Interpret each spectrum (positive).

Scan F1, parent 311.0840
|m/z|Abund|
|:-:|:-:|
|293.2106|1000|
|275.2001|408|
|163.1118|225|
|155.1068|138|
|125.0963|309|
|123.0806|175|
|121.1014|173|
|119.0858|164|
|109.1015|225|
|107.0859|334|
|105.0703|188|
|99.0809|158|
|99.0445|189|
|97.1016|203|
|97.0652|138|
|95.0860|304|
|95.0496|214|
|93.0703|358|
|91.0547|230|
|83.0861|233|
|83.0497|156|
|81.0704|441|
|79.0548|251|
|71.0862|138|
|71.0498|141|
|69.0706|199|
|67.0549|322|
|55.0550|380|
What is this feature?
Low-mass fragments fit 93.0703 C7H9+, 81.0704 C6H9+, 55.0550 C4H7+. tR 322 s.

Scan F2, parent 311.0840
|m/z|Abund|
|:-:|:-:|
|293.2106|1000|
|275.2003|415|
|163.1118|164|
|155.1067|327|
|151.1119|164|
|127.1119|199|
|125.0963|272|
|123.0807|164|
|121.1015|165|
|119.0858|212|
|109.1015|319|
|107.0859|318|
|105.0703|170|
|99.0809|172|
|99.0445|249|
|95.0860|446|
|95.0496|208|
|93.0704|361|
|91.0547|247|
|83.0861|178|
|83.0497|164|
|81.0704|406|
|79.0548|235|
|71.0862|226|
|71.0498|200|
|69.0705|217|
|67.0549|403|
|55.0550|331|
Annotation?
Low-mass fragments fit 95.0860 C7H11+, 81.0704 C6H9+, 67.0549 C5H7+. tR 323 s.

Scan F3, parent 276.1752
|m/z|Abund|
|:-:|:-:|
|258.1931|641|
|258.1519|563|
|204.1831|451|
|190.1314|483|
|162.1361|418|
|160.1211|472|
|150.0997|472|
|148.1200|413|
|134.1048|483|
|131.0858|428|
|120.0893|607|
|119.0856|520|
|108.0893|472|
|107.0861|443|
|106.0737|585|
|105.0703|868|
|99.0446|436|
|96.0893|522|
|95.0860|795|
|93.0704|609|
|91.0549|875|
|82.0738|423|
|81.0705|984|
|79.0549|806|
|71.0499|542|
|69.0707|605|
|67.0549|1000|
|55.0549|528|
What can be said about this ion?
Best ion formula, uncertain: C20H22N+. A better scan would help confirm this. tR 323 s.

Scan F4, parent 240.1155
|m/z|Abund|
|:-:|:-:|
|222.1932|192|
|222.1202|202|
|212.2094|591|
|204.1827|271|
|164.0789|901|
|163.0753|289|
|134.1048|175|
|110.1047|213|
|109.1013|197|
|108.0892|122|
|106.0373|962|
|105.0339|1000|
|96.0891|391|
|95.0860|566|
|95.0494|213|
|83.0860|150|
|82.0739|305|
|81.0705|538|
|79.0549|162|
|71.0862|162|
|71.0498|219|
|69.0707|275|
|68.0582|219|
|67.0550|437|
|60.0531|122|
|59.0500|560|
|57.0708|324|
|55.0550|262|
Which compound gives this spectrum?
Best ion formula, uncertain: C13H19ClNO+. Class: Benzene and substituted derivatives. A better scan would help confirm this. Estimated probability 0.69. tR 322 s.

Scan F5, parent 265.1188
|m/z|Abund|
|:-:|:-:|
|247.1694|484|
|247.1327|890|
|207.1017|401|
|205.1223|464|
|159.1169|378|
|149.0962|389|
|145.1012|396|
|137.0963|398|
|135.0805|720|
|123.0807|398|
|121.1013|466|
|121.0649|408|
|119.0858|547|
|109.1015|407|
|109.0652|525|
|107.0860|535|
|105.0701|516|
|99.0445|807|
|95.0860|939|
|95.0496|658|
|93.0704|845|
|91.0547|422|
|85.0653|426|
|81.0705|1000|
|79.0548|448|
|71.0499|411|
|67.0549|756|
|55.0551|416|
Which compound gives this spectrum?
Best ion formula, uncertain: C13H17N2O4+. A better scan would help confirm this. Estimated probability 0.83. tR 321 s.
Ranked candidates for C13H16N2O4 [M+H]+: 0.17 Phenylacetylglutamine, NC(=O)CCC(NC(=O)Cc1ccccc1)C(=O)O | 0.83 something else

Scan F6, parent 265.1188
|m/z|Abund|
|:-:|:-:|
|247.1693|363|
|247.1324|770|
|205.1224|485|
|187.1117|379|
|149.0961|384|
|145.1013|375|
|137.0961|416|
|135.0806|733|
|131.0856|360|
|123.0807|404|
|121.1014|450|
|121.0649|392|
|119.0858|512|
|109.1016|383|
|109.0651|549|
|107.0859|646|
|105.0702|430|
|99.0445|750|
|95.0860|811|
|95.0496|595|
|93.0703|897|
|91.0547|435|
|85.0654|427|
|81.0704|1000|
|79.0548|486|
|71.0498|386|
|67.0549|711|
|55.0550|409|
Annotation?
Best ion formula, uncertain: C13H17N2O4+. A better scan would help confirm this. Estimated probability 0.83. tR 322 s.
Ranked candidates for C13H16N2O4 [M+H]+: 0.17 Phenylacetylglutamine, NC(=O)CCC(NC(=O)Cc1ccccc1)C(=O)O | 0.83 something else

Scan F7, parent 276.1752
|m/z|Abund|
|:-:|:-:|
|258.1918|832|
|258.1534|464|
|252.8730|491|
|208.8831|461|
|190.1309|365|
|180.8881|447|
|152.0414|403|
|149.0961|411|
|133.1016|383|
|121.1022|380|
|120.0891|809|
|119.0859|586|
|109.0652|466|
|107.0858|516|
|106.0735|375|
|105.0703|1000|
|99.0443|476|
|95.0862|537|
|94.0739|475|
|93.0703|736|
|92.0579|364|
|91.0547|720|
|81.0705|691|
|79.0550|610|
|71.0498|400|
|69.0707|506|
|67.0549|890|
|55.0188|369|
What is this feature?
Best ion formula, uncertain: C20H22N+. A better scan would help confirm this. tR 321 s.

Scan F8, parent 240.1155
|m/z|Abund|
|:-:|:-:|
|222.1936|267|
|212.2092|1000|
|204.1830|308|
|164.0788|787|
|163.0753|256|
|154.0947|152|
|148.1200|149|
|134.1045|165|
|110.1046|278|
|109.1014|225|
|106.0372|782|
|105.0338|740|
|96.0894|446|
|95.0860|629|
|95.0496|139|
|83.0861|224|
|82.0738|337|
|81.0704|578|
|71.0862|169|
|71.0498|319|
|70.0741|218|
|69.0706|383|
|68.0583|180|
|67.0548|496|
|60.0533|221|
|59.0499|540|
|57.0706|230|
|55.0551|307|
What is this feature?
Best ion formula, uncertain: C13H19ClNO+. A better scan would help confirm this. tR 323 s.

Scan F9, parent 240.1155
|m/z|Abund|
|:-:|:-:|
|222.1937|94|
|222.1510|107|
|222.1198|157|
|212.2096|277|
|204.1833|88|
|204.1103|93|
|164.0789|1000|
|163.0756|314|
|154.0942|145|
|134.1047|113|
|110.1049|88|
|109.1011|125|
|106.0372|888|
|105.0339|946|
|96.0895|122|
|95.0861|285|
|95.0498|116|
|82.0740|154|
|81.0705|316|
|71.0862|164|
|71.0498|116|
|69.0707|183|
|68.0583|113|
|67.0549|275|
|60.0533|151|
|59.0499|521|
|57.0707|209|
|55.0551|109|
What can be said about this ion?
Best ion formula, uncertain: C13H19ClNO+. Class: Benzene and substituted derivatives. A better scan would help confirm this. Estimated probability 0.69. tR 321 s.

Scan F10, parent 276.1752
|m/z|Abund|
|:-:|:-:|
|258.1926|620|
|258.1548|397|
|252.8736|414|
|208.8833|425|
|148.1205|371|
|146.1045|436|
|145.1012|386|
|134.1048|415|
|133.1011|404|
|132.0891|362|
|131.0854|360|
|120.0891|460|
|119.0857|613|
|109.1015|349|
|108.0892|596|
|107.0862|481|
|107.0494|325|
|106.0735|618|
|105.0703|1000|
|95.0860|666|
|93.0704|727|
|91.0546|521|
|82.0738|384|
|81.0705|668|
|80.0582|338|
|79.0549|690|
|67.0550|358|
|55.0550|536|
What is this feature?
Best ion formula, uncertain: C20H22N+. A better scan would help confirm this. tR 321 s.

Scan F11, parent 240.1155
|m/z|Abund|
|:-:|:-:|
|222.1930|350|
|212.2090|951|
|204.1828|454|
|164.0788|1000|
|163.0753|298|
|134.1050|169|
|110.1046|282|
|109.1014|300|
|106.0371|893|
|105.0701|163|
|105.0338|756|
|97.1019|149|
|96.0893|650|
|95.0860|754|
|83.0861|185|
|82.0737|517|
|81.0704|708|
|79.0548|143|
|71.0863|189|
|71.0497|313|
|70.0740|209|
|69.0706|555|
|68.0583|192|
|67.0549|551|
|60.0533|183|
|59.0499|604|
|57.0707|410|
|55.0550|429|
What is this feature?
Best ion formula, uncertain: C13H19ClNO+. Class: Benzene and substituted derivatives. A better scan would help confirm this. Estimated probability 0.68. tR 322 s.

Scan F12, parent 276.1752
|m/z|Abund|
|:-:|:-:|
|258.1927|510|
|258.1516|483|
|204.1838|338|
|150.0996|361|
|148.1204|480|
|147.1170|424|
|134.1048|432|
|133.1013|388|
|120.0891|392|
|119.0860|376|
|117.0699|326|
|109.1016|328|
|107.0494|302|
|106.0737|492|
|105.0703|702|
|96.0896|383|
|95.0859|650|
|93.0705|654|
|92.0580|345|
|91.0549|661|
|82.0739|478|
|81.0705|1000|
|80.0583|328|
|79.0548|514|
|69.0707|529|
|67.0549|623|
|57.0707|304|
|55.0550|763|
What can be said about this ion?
Best ion formula, uncertain: C20H22N+. A better scan would help confirm this. Estimated probability 0.86. tR 322 s.

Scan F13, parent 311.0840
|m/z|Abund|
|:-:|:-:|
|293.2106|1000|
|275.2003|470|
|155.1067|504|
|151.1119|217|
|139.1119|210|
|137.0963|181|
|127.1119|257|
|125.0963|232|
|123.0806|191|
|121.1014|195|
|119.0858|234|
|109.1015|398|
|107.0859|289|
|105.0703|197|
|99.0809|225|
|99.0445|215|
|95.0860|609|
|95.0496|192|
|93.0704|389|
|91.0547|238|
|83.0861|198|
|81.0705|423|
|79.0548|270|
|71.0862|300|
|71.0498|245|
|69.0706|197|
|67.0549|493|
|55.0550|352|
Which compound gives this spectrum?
Low-mass fragments fit 95.0860 C7H11+, 81.0705 C6H9+, 67.0549 C5H7+. tR 323 s.

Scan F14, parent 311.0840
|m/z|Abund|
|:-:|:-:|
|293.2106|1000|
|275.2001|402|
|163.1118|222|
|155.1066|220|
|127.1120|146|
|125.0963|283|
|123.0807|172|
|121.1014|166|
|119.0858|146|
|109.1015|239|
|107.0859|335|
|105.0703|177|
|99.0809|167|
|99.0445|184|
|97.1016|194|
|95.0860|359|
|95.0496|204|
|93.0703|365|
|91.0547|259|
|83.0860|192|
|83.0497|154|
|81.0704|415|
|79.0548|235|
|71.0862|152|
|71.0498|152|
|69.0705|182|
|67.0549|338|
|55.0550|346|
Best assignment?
Low-mass fragments fit 95.0860 C7H11+, 93.0703 C7H9+, 81.0704 C6H9+. tR 322 s.

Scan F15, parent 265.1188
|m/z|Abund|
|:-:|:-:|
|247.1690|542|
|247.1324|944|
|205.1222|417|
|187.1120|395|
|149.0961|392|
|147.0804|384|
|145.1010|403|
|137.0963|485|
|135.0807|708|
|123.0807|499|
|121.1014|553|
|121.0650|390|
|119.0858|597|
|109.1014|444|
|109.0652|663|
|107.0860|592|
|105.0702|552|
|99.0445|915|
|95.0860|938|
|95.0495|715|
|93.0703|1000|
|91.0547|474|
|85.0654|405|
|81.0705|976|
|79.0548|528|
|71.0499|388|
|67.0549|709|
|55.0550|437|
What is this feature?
Best ion formula, uncertain: C13H17N2O4+. A better scan would help confirm this. Estimated probability 0.83. tR 322 s.
Ranked candidates for C13H16N2O4 [M+H]+: 0.17 Phenylacetylglutamine, NC(=O)CCC(NC(=O)Cc1ccccc1)C(=O)O | 0.83 something else

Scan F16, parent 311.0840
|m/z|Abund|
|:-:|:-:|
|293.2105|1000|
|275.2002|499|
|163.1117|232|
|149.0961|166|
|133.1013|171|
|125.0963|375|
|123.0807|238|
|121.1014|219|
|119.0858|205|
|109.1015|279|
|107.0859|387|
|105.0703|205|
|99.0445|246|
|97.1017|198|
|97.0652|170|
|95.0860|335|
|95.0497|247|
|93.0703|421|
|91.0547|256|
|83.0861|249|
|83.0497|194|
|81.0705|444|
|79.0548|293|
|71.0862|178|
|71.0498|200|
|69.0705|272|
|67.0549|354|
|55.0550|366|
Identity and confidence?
Low-mass fragments fit 107.0859 C8H11+, 93.0703 C7H9+, 81.0705 C6H9+. tR 321 s.

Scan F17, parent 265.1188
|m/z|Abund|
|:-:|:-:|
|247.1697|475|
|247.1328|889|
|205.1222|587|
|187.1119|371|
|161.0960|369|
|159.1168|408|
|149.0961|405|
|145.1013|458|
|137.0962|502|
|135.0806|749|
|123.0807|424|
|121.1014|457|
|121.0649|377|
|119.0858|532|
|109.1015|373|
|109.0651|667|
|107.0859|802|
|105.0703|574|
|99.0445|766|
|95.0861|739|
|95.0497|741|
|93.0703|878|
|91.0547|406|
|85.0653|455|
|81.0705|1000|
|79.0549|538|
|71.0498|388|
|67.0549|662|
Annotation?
Best ion formula, uncertain: C13H17N2O4+. A better scan would help confirm this. Estimated probability 0.83. tR 321 s.
Ranked candidates for C13H16N2O4 [M+H]+: 0.17 Phenylacetylglutamine, NC(=O)CCC(NC(=O)Cc1ccccc1)C(=O)O | 0.83 something else

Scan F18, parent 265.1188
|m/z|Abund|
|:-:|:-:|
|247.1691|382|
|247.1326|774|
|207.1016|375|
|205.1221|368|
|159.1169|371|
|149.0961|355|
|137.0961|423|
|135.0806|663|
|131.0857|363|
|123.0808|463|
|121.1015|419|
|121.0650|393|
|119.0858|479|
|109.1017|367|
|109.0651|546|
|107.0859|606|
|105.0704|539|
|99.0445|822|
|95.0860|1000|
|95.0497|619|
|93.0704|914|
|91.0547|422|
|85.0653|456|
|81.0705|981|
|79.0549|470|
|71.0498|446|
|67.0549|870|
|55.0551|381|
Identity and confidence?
Best ion formula, uncertain: C13H17N2O4+. A better scan would help confirm this. Estimated probability 0.83. tR 323 s.
Ranked candidates for C13H16N2O4 [M+H]+: 0.17 Phenylacetylglutamine, NC(=O)CCC(NC(=O)Cc1ccccc1)C(=O)O | 0.83 something else

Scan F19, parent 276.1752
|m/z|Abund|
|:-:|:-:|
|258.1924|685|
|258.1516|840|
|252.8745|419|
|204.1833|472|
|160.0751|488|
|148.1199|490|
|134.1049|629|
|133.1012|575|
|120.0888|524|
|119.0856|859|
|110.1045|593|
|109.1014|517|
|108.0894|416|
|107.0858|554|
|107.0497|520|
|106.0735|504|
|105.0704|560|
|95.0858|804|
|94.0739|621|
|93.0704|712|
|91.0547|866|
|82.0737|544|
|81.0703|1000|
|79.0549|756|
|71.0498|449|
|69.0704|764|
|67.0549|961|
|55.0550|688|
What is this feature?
Best ion formula, uncertain: C20H22N+. A better scan would help confirm this. tR 323 s.

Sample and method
Source given for the study: chemicals
Instrument: Q Exactive Plus
Setting: Metal surface
Time: 40320 min
Dose: 0.01 uM
Material: hydroxybupropion
Title: Swabbing Project Massive Documents data
Tags: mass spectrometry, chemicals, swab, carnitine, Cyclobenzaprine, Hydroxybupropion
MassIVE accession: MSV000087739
